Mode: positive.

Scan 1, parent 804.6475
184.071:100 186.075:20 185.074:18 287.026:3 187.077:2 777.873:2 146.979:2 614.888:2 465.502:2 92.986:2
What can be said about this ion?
The ion is C45H91NO8P+. RT 3468 s.

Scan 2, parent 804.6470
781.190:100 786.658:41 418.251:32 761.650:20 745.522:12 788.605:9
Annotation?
Ion formula probably C45H91NO8P+. A better scan would help confirm this. RT 3530 s.

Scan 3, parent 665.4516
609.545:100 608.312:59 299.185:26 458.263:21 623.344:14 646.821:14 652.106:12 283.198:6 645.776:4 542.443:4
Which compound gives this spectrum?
Ion formula probably C42H64O4P+. What was isolated is the M+2 isotope of that ion. RT 3543 s.

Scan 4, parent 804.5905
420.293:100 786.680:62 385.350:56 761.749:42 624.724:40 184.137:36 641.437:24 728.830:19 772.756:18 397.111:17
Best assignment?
The ion is C47H83NO7P+. A better scan would help confirm this. RT 3654 s.

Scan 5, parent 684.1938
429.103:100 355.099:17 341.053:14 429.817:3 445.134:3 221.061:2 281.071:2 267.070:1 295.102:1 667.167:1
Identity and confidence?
Likely siloxane background ion. A better scan would help confirm this. (p = 0.93). RT 3682 s.

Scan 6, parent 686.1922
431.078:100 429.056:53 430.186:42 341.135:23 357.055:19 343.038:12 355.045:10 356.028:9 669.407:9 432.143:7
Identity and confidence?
Ion formula probably C29H36NO18+. A better scan would help confirm this. (p = 0.80). RT 3683 s.
Assigned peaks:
- 355.045: C18H11O8+
- 429.056: C16H15NO13+•
- 430.186: C23H28NO7+

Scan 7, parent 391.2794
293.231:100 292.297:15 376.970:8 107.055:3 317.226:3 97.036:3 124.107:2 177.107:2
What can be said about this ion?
Tentative formulas, best first: C19H39N2O6+, score 0.14. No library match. RT 3700 s.

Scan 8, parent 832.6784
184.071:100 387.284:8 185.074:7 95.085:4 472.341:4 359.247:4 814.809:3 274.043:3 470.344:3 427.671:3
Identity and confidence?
Ion formula probably C47H95NO8P+. RT 3729 s.

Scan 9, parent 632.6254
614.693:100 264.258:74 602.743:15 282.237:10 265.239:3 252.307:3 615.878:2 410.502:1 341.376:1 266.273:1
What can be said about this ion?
Ion formula probably C42H80NO2+. What was isolated is the M+2 isotope of that ion. RT 3748 s.

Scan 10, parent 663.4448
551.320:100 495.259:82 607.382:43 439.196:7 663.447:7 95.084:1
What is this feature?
Neutral losses: C4H8 to 607.382. Tentative formulas, best first: C38H63O9+, score 0.17. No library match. RT 3772 s.

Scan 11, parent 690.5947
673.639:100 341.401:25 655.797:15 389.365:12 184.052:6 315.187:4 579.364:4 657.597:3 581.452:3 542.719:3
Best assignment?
Likely inorganic or metal-containing ion. A better scan would help confirm this. (p = 0.76). RT 3800 s.

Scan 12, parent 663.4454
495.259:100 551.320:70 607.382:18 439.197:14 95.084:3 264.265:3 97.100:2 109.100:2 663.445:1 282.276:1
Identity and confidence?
Neutral losses: C4H8 to 607.382. Tentative formulas, best first: C38H63O9+, score 0.42. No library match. RT 3838 s.

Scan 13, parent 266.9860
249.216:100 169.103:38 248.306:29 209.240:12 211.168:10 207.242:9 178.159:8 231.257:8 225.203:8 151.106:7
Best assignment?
Likely inorganic or metal-containing ion. A better scan would help confirm this. (p = 0.78). RT 3873 s.

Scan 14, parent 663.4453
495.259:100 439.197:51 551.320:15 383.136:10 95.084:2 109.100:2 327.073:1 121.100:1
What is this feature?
Tentative formulas, best first: C38H63O9+, score 0.53. The first would be C38H62O9 as [M+H]+. Under C38H63O9+: peaks explained: 551.320 C30H47O9+, 495.259 C26H39O9+, 439.197 C22H31O9+, 383.136 C18H23O9+. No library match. RT 3908 s.

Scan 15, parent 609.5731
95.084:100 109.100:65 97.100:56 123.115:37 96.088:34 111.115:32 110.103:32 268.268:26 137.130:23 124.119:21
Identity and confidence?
Ion formula probably C39H75O4+. What was isolated is the M+2 isotope of that ion. RT 3916 s.

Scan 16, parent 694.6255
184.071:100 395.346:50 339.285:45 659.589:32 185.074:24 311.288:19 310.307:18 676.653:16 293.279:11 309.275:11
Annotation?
Neutral losses: H2O + NH3 to 659.589. Formula: undetermined. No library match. RT 3923 s.

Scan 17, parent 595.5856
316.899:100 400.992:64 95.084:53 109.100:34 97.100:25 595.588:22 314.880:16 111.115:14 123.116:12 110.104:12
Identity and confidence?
By mass alone: 123.116 C9H15+. Formula: undetermined. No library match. RT 4016 s.

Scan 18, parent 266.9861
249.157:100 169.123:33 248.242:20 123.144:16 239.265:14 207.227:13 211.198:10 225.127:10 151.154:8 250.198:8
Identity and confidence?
Likely inorganic or metal-containing ion. A better scan would help confirm this. (p = 0.78). RT 4043 s.

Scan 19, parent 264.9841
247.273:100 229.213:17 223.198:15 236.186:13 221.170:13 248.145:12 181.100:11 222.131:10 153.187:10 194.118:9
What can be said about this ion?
Likely inorganic or metal-containing ion. A better scan would help confirm this. (p = 0.78). RT 4080 s.

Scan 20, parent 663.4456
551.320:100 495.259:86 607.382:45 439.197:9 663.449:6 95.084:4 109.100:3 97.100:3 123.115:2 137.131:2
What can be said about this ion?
Neutral losses: C4H8 to 607.382. Tentative formulas, best first: C38H63O9+, score 0.52; C36H64NaO9+, score 0.19. The first would be C38H62O9 as [M+H]+. Under C38H63O9+: fragment formulas: 607.382 C34H55O9+, 551.320 C30H47O9+, 495.259 C26H39O9+, 439.197 C22H31O9+. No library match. RT 4095 s.

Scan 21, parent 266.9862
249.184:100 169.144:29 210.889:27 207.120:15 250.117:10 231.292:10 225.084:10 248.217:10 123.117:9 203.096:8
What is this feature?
Likely inorganic or metal-containing ion. A better scan would help confirm this. (p = 0.78). RT 4102 s.

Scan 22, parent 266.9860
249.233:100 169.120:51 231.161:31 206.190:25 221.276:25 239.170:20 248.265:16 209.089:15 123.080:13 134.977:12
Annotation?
Likely inorganic or metal-containing ion. A better scan would help confirm this. (p = 0.78). RT 4168 s.

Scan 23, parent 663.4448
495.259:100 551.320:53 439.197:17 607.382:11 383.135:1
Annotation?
Neutral losses: C4H8 to 607.382. Tentative formulas, best first: C38H63O9+, score 0.25. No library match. RT 4239 s.

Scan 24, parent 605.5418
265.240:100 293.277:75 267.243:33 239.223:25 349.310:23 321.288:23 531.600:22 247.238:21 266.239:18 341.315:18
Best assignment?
Ion formula probably C39H71O4+. What was isolated is the M+2 isotope of that ion. RT 4306 s.

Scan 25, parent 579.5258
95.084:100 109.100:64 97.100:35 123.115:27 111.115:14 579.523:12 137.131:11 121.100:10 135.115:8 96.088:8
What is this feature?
Ion formula probably C37H69O4+. What was isolated is the M+2 isotope of that ion. RT 4315 s.

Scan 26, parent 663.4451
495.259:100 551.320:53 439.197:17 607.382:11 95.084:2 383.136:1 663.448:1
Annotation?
Neutral losses: C4H8 to 607.382. Tentative formulas, best first: C38H63O9+, score 0.32. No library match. RT 4360 s.

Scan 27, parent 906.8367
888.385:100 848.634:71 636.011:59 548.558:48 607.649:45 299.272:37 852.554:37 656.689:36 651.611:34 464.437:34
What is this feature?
Ion formula probably C57H110NO6+. What was isolated is the M+2 isotope of that ion. RT 4363 s.

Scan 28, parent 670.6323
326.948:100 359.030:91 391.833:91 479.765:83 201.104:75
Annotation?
Likely inorganic or metal-containing ion. (p = 0.65). RT 4391 s.

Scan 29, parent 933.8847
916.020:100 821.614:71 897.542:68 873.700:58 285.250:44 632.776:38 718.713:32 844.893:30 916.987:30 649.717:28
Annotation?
Ion formula probably C60H117O6+. A better scan would help confirm this. RT 4408 s.

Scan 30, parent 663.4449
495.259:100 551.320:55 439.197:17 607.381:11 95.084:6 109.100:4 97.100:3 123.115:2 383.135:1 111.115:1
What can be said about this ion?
Neutral losses: C4H8 to 607.381. Tentative formulas, best first: C38H63O9+, score 0.31. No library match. RT 4420 s.

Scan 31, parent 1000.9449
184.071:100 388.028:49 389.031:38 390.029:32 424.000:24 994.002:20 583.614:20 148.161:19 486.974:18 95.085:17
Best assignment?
By mass alone: 95.085 C7H11+. Formula: undetermined. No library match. RT 4455 s.

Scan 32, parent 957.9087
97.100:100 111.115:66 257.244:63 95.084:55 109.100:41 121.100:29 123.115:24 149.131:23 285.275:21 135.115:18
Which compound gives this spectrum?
Formula: undetermined. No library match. RT 4468 s.

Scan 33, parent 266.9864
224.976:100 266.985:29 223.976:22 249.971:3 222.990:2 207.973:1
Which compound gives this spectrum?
Likely inorganic or metal-containing ion. (p = 0.80). RT 4499 s.

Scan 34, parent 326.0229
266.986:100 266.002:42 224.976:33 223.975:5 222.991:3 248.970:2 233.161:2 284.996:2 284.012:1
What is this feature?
Likely inorganic or metal-containing ion. (p = 0.80). RT 4514 s.

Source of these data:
Organism or sample type: Homo sapiens
MS platform: LTQ Orbitrap Velos
Preparation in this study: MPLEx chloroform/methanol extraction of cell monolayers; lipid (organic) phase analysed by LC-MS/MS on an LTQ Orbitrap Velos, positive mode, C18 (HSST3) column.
This injection: time: 0 h; treatment: pandemic H1N1 influenza virus (Cal04); material: cultured lung cells, lipid extract; method: lipidomics LC-MS/MS, positive mode, C18 column, LTQ Orbitrap Velos; strain: Calu-3; extract: MPLEx chloroform/methanol, organic phase (lipids)
Project: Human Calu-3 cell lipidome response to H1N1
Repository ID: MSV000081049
